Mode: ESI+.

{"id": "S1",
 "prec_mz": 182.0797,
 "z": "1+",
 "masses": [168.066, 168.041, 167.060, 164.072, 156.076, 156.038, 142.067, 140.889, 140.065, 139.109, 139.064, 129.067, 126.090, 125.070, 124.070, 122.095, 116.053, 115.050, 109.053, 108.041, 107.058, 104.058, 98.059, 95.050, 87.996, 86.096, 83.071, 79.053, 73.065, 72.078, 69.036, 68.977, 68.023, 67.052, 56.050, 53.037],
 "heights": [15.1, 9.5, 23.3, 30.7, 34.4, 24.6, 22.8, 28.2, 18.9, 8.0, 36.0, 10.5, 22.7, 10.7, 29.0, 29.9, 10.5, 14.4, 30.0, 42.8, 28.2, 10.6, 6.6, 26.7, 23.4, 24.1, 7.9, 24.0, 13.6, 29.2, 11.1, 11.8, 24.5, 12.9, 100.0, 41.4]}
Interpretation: Best ion formula, uncertain: C9H12NO3+. This ion alone may not settle the call. Elutes at 1.1 min.

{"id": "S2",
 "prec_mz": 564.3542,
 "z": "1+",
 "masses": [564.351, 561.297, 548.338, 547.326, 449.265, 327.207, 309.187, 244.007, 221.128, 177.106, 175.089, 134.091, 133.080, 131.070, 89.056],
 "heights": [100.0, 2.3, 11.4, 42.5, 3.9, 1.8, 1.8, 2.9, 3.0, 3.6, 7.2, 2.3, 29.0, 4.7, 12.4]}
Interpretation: The ion is C24H54NO13+. This scan alone may not settle the call. Elutes at 1.1 min.

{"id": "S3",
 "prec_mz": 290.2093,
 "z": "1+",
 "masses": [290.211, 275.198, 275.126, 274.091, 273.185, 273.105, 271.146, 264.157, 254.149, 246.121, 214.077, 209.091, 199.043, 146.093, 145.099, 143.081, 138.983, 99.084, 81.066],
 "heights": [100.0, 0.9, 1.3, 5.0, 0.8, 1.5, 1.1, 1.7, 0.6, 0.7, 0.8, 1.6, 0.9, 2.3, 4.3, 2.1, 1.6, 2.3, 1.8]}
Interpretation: Best ion formula, uncertain: C18H28NO2+. This scan alone may not settle the call. Elutes at 1.5 min.

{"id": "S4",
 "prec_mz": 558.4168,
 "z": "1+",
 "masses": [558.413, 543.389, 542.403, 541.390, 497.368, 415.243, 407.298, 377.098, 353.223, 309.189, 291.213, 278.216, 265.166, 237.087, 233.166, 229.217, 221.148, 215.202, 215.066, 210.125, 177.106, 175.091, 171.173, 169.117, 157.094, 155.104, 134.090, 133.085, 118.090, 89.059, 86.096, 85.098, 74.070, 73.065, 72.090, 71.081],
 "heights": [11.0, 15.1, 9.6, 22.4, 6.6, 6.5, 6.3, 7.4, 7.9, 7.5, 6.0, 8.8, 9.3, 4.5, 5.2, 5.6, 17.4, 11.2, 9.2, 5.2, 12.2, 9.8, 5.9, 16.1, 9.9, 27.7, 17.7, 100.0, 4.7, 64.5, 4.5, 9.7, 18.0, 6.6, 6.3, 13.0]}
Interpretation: Tentatively CCCCCCCCCOCCOCCOCCOCCOCCOCCOCCOCCOCCO (C27H56O10, [M+NH4]+). This scan alone may not settle the call. Confidence 0.60. Elutes at 2.3 min.
Assigned peaks: 73.065 C4H9O+ | 89.059 C4H9O2+ | 133.085 C6H13O3+ | 171.173 C11H23O+ | 229.217 C14H29O2+ | 265.166 C12H25O6+ | 291.213 C15H31O5+ | 497.368 C25H53O9+ (C2H7NO lost) | 541.390 C27H57O10+ (NH3 lost) | 558.413 C27H60NO10+ precursor
Structure candidates for C27H56O10 [M+NH4]+, most likely first: 0.60 CCCCCCCCCOCCOCCOCCOCCOCCOCCOCCOCCOCCO | 0.40 none of these

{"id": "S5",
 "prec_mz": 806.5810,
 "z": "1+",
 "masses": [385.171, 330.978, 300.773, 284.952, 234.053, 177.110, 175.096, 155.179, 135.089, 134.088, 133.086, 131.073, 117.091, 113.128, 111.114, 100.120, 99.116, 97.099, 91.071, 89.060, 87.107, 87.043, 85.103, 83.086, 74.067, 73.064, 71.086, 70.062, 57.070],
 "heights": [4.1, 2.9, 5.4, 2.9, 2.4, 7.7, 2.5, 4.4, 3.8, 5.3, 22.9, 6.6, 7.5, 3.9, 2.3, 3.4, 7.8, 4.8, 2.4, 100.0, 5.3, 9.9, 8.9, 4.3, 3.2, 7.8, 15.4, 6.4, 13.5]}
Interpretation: C39H84NO15+; most likely C39H80O15 as [M+NH4]+. No structure assigned. Confidence 0.85. Elutes at 2.4 min.
Assigned peaks: 57.070 C4H9+ | 71.086 C5H11+ | 73.064 C4H9O+ | 83.086 C6H11+ | 87.043 C4H7O2+ | 89.060 C4H9O2+ | 99.116 C7H15+ | 117.091 C6H13O2+ | 133.086 C6H13O3+ | 155.179 C11H23+ | 177.110 C8H17O4+ | 385.171 C15H29O11+
Structure candidates for C39H80O15 [M+NH4]+, most likely first: 0.51 CCCCCCCCCCCOCCOCCOCCOCCOCCOCCOCCOCCOCCOCCOCCOCCOCCOCCO | 0.49 none of these

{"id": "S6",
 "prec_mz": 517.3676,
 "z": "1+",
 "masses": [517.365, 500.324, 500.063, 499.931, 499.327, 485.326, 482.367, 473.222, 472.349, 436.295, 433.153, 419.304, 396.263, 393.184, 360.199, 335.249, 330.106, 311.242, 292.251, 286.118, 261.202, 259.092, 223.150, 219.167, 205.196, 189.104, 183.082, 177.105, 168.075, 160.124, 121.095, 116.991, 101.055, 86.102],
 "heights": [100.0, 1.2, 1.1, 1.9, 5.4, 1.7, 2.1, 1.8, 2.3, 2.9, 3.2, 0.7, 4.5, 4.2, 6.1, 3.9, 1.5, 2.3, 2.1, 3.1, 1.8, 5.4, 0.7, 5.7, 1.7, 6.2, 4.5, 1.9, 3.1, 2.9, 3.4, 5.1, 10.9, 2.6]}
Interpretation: Best ion formula, uncertain: C26H54NaO8+. This ion alone may not settle the call. Elutes at 2.6 min.

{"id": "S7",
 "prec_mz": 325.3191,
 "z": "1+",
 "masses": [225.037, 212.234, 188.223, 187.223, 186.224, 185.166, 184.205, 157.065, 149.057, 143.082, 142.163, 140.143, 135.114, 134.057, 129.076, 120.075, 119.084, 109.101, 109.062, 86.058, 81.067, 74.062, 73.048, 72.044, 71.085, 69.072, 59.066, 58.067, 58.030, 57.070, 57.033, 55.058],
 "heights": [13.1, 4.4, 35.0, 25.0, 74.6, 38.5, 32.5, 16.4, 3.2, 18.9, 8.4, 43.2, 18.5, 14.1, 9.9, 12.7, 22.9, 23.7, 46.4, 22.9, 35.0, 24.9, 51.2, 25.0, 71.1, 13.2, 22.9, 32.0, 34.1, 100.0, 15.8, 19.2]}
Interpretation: By mass alone: 140.143 C9H18N+, 86.058 C4H8NO+, 72.044 C3H6NO+, 71.085 C5H11+, 58.030 C2H4NO+, 57.070 C4H9+, 57.033 C3H5O+. No confident formula. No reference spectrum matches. Elutes at 2.7 min.

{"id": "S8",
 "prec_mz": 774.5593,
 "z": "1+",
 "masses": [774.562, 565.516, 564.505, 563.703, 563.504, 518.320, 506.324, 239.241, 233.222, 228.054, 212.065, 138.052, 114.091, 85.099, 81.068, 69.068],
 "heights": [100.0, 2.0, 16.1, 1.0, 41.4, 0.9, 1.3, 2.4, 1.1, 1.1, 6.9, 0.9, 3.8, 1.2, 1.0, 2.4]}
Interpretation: C42H81NO9P+; most likely C42H80NO9P as [M+H]+. No structure assigned. Likely class: Glycerophospholipids. Confidence 0.75. Elutes at 2.8 min.
Assigned peaks: 69.068 C5H9+ | 114.091 C6H12NO+ | 563.504 C36H67O4+ | 565.516 C36H69O4+ | 774.562 C42H81NO9P+ precursor

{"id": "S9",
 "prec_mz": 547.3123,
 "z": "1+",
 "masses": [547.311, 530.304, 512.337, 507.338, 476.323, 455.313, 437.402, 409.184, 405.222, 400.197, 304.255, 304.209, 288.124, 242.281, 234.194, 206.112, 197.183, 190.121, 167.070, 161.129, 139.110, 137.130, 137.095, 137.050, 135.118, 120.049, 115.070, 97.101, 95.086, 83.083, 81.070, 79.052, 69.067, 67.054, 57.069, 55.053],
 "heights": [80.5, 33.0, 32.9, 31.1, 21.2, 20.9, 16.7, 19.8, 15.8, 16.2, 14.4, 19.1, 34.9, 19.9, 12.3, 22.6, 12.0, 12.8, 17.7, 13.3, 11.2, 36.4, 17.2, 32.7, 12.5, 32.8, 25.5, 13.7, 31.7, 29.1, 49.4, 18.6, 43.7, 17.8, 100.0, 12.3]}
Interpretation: By mass alone: 135.118 C10H15+, 97.101 C7H13+, 95.086 C7H11+, 67.054 C5H7+, 57.069 C4H9+, 55.053 C4H7+. No confident formula. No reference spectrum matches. Elutes at 2.9 min.

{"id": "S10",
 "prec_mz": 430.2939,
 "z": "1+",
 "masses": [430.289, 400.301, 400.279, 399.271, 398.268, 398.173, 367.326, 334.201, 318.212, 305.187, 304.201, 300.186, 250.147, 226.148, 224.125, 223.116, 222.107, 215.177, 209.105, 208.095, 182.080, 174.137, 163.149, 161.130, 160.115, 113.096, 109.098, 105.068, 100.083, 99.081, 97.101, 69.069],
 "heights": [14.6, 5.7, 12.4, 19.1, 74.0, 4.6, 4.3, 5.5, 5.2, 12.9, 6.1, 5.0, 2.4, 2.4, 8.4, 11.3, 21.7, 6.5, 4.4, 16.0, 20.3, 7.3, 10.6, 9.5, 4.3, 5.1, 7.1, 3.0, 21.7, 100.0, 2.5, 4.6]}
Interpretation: Best ion formula, uncertain: C26H40NO4+. Confidence 0.84. Elutes at 2.9 min.
Assigned peaks: 69.069 C5H9+ | 99.081 C6H11O+ | 113.096 C7H13O+ | 182.080 C9H12NO3+ | 208.095 C11H14NO3+ | 215.177 C16H23+ | 224.125 C12H18NO3+ | 334.201 C19H28NO4+ (C7H12 lost) | 398.268 C25H36NO3+ (CH4O lost) | 400.279 C25H38NO3+ (CH2O lost) | 430.289 C26H40NO4+ precursor

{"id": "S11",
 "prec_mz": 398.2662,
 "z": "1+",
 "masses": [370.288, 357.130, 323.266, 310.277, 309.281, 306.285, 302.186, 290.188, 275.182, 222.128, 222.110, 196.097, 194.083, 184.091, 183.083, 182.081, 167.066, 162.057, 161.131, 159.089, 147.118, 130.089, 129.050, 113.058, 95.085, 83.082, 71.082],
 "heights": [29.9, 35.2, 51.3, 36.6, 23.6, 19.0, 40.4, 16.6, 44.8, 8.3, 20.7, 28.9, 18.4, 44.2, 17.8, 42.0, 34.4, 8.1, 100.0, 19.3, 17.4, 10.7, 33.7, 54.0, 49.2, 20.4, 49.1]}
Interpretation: Tentatively Piericidin-A1-CD, CC=C(C)C(O)C(C)C=C(C)C=CCC(C)=CCc1[nH]c(OC)c(OC)c(=O)c1C (C25H37NO4, [M+H-H2O]+). Elutes at 2.9 min.

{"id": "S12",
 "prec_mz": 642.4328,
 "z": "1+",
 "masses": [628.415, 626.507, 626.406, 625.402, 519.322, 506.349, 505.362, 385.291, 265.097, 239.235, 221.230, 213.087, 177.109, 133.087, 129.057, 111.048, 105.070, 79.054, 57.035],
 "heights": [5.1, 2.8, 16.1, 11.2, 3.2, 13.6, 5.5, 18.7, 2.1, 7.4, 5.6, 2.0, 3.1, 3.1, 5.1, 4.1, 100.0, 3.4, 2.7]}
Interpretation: Best ion formula, uncertain: C38H60NO7+. Confidence 0.63. Elutes at 3.2 min.
Assigned peaks: 105.070 C8H9+ | 239.235 C16H31O+ | 385.291 C22H41O5+ | 505.362 C34H49O3+ (C4H11NO4 lost) | 506.349 C29H48NO6+ (C9H12O lost) | 625.402 C38H57O7+ (NH3 lost) | 626.406 C37H56NO7+ (CH4 lost) | 628.415 C37H58NO7+ (CH2 lost)
Structure candidates for C38H56O7 [M+NH4]+, most likely first: 0.16 CCCCCCCCCCCCCCCC(=O)OCC(O)C1OC(c2ccc(C)cc2)OC2COC(c3ccc(C)cc3)OC21 (in silico) | 0.84 none of these

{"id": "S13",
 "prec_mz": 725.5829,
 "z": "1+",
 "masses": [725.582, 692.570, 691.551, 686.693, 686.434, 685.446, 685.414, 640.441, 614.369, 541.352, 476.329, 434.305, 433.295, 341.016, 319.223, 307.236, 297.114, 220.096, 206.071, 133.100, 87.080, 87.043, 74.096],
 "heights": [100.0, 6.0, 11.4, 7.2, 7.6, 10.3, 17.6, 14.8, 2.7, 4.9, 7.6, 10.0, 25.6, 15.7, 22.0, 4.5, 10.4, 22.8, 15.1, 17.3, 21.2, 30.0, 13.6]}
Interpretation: By mass alone: 87.043 C4H7O2+, 74.096 C4H12N+. No confident formula. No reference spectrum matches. Elutes at 3.9 min.

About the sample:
Organism: Antarctic bacteria
Mass spectrometer: Agilent QTOF
Sample metadata: treatment: untreated control; medium: ISP4
Study: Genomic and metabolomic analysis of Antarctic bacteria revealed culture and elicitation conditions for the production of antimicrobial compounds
Tags: Metabolome, Antarctic, Bacteria
